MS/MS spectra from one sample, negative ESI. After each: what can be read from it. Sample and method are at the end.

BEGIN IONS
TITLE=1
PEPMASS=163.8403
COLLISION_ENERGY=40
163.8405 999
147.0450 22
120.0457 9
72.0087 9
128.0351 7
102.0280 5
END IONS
Not annotated. Retention 439 s.

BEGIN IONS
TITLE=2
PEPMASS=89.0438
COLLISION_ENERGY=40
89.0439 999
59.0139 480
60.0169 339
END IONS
Likely formula C3H7NO2 ([M-H]-, ion C3H6NO2-). The selected precursor is its M+1 isotope peak. The spectrum may be mixed. Retention 439 s.

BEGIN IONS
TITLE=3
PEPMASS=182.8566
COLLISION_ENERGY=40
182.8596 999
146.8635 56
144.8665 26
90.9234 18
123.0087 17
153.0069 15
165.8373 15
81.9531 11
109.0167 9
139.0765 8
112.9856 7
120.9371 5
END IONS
Reads as inorganic or metal-containing ion. The spectrum may be mixed. Retention 441 s.

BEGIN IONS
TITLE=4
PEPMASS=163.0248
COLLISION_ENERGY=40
103.0036 999 C3H3O4-
59.0137 861 C2H3O2-
130.8686 489
101.0243 472 C4H5O3-
145.8906 259
71.0138 205 C3H3O2-
133.0657 169
85.0296 130 C4H5O2-
83.0138 125 C4H3O2-
163.0257 124 C5H7O6- precursor
113.0242 108
73.0292 102 C3H5O2-
135.0827 77
152.9176 65
103.9585 57
69.0344 57
131.8846 55
102.0725 53
END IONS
Ion formula probably C5H7O6-. Another ion of the same compound would help confirm this. The spectrum may be mixed. Retention 441 s.

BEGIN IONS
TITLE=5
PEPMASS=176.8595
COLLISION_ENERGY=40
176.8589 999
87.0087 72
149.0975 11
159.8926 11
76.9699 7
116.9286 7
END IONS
Not annotated. Retention 442 s.

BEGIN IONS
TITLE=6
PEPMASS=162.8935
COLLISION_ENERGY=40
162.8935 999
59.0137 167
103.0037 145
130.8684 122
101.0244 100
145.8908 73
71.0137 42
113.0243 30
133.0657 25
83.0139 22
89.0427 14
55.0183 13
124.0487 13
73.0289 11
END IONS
Not annotated. The spectrum may be mixed. Retention 443 s.

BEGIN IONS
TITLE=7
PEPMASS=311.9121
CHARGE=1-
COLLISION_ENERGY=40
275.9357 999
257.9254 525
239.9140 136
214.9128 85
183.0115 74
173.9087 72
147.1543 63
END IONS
Reads as inorganic or metal-containing ion. Retention 445 s.

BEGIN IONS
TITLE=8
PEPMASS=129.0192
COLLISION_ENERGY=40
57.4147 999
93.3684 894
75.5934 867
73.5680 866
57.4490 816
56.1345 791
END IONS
Ion formula probably C5H5O4-. Another ion of the same compound would help confirm this. Retention 445 s.

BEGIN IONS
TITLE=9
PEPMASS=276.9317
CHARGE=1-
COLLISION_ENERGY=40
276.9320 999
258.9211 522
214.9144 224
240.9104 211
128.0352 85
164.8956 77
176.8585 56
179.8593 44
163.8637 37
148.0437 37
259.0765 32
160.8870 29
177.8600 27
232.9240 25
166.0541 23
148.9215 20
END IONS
Precursor loses H2O to 258.9211, 2 H2O to 240.9104. Retention 446 s.

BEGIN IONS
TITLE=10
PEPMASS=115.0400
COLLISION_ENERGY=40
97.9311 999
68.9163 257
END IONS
Composition C5H7O3-; not identified further. This scan alone may not settle the call. The spectrum may be mixed. Retention 446 s.

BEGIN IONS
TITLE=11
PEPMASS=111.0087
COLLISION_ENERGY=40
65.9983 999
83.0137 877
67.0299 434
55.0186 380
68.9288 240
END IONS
Precursor loses CO to 83.0137. The spectrum may be mixed. Retention 447 s.

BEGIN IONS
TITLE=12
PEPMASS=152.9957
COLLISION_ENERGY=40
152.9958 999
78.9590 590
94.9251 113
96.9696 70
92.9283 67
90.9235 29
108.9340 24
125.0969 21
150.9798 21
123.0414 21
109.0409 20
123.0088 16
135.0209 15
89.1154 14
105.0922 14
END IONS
Reads as inorganic or metal-containing ion. Retention 447 s.

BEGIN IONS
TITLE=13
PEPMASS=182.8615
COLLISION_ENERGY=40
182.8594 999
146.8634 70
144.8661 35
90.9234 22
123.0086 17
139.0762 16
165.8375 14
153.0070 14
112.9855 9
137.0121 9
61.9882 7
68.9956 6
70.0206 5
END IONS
Reads as inorganic or metal-containing ion. The spectrum may be mixed. Retention 448 s.

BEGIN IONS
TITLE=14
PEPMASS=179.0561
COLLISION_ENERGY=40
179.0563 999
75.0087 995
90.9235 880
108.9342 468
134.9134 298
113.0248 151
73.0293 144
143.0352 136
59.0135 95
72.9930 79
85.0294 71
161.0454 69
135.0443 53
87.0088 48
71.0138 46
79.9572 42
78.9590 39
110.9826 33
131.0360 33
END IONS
Likely formula C6H12O6 ([M-H]-, ion C6H11O6-). The spectrum may be mixed. Retention 448 s.

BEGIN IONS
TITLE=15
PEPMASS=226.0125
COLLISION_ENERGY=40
173.0092 999
190.8491 944
99.0087 910 C4H3O3-
112.9880 906 C4HO4-
116.9281 899
142.9984 849 C5H3O5-
190.0356 845 C6H8NO6-
166.0543 740
130.0143 715 C4H4NO4-
129.0194 660 C5H5O4-
208.9851 530 C6H6ClO6-
124.0068 509
110.0607 504
147.0295 482 C5H7O5-
140.0718 465
182.7999 442
111.0084 415 C5H3O3-
128.0190 380
182.1199 380
102.0191 326 C3H4NO3-
85.0294 324 C4H5O2-
END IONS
Ion formula probably C6H9ClNO6-. Retention 448 s.
Ranked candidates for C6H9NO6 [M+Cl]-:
Isosorbide mononitrate, O=[N+]([O-])OC1COC2C(O)COC12 (30%)
not listed (70%)

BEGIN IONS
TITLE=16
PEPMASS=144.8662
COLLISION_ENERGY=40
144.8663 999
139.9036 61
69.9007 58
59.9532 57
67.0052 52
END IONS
Reads as inorganic or metal-containing ion. Retention 450 s.

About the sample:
Instrument: Thermo Q Exactive HF-X Orbitrap
Run details: run type: pooled QC; method: negative ion data-dependent MS/MS; chromatography: HILIC; SeQuant ZIC- pHILIC (150 x 2.1mm,5um); material: Blood (serum)
Data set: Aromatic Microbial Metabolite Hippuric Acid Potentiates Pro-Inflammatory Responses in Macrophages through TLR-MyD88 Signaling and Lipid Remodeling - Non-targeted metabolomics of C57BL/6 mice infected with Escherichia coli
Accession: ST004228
